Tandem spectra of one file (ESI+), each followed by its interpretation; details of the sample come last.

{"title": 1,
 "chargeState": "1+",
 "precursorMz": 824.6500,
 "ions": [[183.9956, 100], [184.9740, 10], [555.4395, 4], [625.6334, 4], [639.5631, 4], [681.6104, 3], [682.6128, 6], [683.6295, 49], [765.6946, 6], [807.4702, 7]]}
Losses from the precursor: C2H8NO4P to 683.6295. Tentative composition C48H91NO7P+. This scan alone may not settle the call. RT 51.4 min.

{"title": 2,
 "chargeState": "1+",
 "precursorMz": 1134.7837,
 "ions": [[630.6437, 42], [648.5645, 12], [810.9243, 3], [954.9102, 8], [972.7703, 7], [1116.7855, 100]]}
Tentative composition C60H112NO18+. RT 51.5 min.

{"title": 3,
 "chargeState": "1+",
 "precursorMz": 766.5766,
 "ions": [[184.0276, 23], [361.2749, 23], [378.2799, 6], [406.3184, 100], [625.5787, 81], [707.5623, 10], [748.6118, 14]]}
Tentative composition C44H81NO7P+. This scan alone may not settle the call. RT 51.6 min.

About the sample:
Organism or sample type: Homo sapiens
MS platform: LTQ Orbitrap Velos
Preparation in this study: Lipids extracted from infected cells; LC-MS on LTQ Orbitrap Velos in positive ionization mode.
Sample: treatment: icSARS-CoV delta ORF6 mutant infection; dose: MOI 5; time: 60 h post-infection; method: lipidomics, positive ionization, LTQ Orbitrap Velos; material: cells; strain: 2B4
Project: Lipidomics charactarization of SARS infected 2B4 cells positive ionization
